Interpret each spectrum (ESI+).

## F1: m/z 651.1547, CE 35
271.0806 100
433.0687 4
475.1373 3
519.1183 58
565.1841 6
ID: Candidate ion formulas, none certain: C40H25F2N2O3S+ (88% of fragment height). Observed at 2973 s.

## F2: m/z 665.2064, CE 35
271.0650 100 C8H15O10+
433.0826 67 C13H21O16+
503.2532 8
ID: Tentative composition C31H37O16+. This scan alone may not settle the call. Confidence 0.88. Observed at 2974 s.

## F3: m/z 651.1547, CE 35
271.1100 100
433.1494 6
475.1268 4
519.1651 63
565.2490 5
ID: Candidate ion formulas, none certain: C33H33O10P2+ (88% of fragment height). Observed at 2976 s.

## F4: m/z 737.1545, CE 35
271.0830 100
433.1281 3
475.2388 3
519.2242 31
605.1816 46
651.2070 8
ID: Candidate ion formulas, none certain: C24H39N2O20P2+ (90% of fragment height). Observed at 2977 s.

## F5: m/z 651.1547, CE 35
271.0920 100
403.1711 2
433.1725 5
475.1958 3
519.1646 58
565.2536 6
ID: Candidate ion formulas, none certain: C23H32N4O16P+ (84% of fragment height). Observed at 2980 s.

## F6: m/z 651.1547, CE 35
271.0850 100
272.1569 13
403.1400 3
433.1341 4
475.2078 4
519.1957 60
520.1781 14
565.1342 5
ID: Candidate ion formulas, none certain: C23H32N4O16P+ (89% of fragment height). Observed at 2981 s.

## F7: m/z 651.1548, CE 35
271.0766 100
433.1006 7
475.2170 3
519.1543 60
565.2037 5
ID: Candidate ion formulas, none certain: C24H38NaO15P2+ (91% of fragment height). Observed at 2986 s.

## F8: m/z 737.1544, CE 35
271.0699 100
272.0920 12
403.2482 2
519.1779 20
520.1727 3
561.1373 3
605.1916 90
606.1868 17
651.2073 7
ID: Candidate ion formulas, none certain: C24H39N2O20P2+ (92% of fragment height). Observed at 2986 s.

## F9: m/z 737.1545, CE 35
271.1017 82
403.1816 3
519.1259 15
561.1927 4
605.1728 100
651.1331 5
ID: Candidate ion formulas, none certain: C30H34NaO20+ (100% of fragment height); C26H34N4O19P+ (100% of fragment height). Observed at 2992 s.

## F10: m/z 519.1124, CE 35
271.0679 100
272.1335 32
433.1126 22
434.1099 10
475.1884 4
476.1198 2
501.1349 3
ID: Mass differences fit C3H2O3 to 433.1126. Candidate ion formulas, none certain: C18H24N4O12P+ (79% of fragment height). Observed at 2992 s.

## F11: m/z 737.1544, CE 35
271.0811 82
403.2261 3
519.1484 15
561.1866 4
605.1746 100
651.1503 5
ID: Candidate ion formulas, none certain: C26H34N4O19P+ (96% of fragment height). Observed at 2993 s.

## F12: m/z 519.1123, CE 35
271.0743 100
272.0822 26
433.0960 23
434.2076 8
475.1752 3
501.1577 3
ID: Candidate ion formulas, none certain: C24H23O13+ (70% of fragment height); C18H24N4O12P+ (70% of fragment height). If right, neutral C24H22O13, [M+H]+. Observed at 2994 s.

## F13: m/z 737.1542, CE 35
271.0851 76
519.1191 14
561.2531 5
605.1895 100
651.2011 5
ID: Candidate ion formulas, none certain: C41H31NaO10P+ (85% of fragment height). Observed at 2995 s.

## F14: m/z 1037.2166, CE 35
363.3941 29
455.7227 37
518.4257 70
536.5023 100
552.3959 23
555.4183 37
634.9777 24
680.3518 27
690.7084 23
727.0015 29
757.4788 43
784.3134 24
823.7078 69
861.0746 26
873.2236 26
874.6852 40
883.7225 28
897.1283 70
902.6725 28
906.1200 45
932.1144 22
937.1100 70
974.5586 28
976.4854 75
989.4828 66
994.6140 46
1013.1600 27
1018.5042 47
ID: Tentative composition C48H45O26+. This scan alone may not settle the call. Much of the strong signal is not assigned to this ion. Observed at 2995 s.

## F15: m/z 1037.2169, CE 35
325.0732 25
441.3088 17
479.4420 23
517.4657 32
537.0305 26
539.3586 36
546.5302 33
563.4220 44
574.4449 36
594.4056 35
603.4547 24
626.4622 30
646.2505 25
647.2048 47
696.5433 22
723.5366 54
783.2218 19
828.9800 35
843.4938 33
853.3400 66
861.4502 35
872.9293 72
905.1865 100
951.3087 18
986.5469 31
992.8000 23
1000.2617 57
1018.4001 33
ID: Tentative composition C48H45O26+. This scan alone may not settle the call. Much of the strong signal is not assigned to this ion. Observed at 2996 s.

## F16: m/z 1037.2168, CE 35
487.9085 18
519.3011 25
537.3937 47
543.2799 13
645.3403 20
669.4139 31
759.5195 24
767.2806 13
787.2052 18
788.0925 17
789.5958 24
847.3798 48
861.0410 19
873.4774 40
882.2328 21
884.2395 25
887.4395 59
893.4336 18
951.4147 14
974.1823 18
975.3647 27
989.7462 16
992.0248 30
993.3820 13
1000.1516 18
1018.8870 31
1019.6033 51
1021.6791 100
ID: Tentative composition C48H45O26+. This scan alone may not settle the call. Much of the strong signal is not assigned to this ion. Observed at 2998 s.

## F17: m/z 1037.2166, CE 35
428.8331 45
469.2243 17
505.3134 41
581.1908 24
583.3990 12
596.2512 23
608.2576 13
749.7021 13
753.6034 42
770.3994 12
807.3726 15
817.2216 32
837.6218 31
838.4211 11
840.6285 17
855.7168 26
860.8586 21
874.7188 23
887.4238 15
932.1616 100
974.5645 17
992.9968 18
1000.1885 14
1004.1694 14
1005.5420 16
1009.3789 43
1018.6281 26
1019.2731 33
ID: Tentative composition C48H45O26+. This scan alone may not settle the call. Much of the strong signal is not assigned to this ion. Observed at 2999 s.

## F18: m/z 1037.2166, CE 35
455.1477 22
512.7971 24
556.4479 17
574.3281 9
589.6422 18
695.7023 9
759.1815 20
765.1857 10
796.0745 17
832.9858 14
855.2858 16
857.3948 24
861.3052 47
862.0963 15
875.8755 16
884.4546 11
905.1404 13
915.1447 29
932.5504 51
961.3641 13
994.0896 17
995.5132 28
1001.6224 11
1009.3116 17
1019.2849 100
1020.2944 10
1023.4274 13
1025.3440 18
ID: Tentative composition C48H45O26+. This scan alone may not settle the call. Much of the strong signal is not assigned to this ion. Observed at 3000 s.

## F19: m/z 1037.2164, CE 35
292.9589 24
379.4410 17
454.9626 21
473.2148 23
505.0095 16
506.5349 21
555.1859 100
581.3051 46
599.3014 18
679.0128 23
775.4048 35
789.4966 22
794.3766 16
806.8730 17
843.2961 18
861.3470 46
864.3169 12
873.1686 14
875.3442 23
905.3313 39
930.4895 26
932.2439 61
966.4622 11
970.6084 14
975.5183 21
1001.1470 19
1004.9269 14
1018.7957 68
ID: Tentative composition C48H45O26+. This scan alone may not settle the call. Much of the strong signal is not assigned to this ion. Observed at 3001 s.

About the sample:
Listed for the study as a whole: Petroselinum crispum, blank sample
Acquired on: LTQ-FT (Thermo Fisher Scientific)
This injection: treatment: cultivation shelf grown, 34S labeled; tissue: shoot; organism: Petroselinum crispum; cultivar: Paramount
Project: LC-MS analysis of parsley
